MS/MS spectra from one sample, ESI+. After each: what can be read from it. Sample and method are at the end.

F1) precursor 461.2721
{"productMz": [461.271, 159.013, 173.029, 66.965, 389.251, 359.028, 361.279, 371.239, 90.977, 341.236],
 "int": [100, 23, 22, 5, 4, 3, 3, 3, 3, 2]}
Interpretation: Ion formula probably C21H42NaO9+. The call may need more than this one scan. Elutes at 2339 s.

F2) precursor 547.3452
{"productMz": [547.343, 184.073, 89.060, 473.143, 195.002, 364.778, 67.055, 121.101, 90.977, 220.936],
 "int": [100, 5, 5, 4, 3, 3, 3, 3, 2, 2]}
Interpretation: Small ions: 89.060 C4H9O2+, 67.055 C5H7+. Possible markers: 89.060 (polyethylene glycol unit). Formula: undetermined. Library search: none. Elutes at 2331 s.

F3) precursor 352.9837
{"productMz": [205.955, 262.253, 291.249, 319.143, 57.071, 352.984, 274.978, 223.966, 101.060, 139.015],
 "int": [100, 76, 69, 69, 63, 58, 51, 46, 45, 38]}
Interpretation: Small ions: 101.060 C5H9O2+. Formula: undetermined. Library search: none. Elutes at 2321 s.

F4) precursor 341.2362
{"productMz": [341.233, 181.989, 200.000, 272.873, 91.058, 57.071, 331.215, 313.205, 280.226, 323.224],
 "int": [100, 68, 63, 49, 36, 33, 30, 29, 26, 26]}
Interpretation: Mass differences fit C2H4 to 313.205. Formula: undetermined. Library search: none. Elutes at 2325 s.

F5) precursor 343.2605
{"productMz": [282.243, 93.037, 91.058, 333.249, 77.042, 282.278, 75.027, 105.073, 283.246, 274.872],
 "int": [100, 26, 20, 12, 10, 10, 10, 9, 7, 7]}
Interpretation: The ion is C21H36NaO2+. Another ion of the same compound would help confirm this. Some main peaks are unassigned, so the spectrum may be mixed. Elutes at 2332 s.

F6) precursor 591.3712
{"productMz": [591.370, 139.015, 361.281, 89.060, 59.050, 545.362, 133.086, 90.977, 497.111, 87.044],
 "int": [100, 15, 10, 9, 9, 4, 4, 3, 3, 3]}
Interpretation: Small ions: 133.086 C6H13O3+, 89.060 C4H9O2+, 87.044 C4H7O2+. Possible markers: 133.086 (polyethylene glycol unit), 89.060 (polyethylene glycol unit). Formula: undetermined. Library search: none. Elutes at 2335 s.

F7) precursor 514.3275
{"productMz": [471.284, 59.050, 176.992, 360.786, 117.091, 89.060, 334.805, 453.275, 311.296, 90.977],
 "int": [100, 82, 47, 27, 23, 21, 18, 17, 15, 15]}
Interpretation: The ion is C25H50NNaO6P+. Elutes at 2320 s.
Peaks:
m/z 453.275 C23H43NaO5P+ (loss of C2H7NO)
m/z 311.296 C20H39O2+
m/z 176.992 C3H7NaO5P+
m/z 117.091 C6H13O2+
m/z 59.050 C3H7O+

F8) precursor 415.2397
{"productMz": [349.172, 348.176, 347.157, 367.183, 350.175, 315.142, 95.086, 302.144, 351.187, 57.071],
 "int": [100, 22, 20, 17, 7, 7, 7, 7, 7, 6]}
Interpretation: Small ions: 95.086 C7H11+. Formula: undetermined. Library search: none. Elutes at 2338 s.

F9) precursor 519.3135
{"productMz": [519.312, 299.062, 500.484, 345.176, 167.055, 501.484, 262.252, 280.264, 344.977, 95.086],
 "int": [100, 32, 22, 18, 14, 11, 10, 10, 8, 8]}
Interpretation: Likely siloxane background ion. This scan alone may not settle the call. Elutes at 2337 s.

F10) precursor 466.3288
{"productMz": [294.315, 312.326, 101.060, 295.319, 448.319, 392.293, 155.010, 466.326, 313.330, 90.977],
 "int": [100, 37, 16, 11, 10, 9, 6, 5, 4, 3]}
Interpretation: The ion is C23H49NO6P+. Elutes at 2338 s.

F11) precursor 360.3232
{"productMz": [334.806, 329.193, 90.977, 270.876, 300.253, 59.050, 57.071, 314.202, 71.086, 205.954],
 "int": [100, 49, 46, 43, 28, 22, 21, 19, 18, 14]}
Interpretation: Ion formula probably C22H43NNaO+. Another ion of the same compound would help confirm this. Elutes at 2323 s.

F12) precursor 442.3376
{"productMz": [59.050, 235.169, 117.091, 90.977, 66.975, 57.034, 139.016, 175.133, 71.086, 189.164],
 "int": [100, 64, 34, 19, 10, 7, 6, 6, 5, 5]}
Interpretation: Likely PPG (7), CC(O)COC(C)COC(C)COC(C)COC(C)COC(C)COC(C)CO or a close isomer (C21H44O8, [M+NH4]+). Elutes at 2339 s.
Peaks:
m/z 235.169 C15H23O2+
m/z 189.164 C14H21+
m/z 175.133 C9H19O3+
m/z 117.091 C6H13O2+
m/z 71.086 C5H11+
m/z 59.050 C3H7O+
m/z 57.034 C3H5O+
Possible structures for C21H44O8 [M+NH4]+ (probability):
PPG (7), CC(O)COC(C)COC(C)COC(C)COC(C)COC(C)COC(C)CO 0.32
CC(O)COCC(C)OCC(C)OCC(C)OCC(C)OCC(C)OCC(C)O 0.06
none of these 0.62

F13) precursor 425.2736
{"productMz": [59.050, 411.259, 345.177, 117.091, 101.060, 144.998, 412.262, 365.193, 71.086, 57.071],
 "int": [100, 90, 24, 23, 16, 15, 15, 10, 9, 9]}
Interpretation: Small ions: 117.091 C6H13O2+, 101.060 C5H9O2+, 71.086 C5H11+. Formula: undetermined. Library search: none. Elutes at 2339 s.

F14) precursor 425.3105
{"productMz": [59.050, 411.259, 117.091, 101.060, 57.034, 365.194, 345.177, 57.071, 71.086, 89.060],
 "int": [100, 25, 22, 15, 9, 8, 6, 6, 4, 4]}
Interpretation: Likely PPG (7), CC(O)COC(C)COC(C)COC(C)COC(C)COC(C)COC(C)CO or a close isomer (C21H44O8, [M+H]+). Likely class: Organooxygen compounds. Elutes at 2324 s.
Peaks:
m/z 117.091 C6H13O2+
m/z 101.060 C5H9O2+
m/z 89.060 C4H9O2+
m/z 71.086 C5H11+
m/z 59.050 C3H7O+
m/z 57.071 C4H9+
m/z 57.034 C3H5O+
Possible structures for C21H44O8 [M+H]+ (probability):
PPG (7), CC(O)COC(C)COC(C)COC(C)COC(C)COC(C)COC(C)CO 0.33
CC(O)COCC(C)OCC(C)OCC(C)OCC(C)OCC(C)OCC(C)O 0.06
none of these 0.61

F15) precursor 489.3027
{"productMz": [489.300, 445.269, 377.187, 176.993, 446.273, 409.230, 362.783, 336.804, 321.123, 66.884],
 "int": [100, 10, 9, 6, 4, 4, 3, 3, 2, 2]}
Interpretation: Formula: undetermined. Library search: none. Elutes at 2328 s.

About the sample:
Sample origin: Bathymodiolus gladius
MS platform: Q Exactive
Preparation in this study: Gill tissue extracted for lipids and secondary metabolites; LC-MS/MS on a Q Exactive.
This injection: material: gill tissue
Project: Bathymodiolus comp
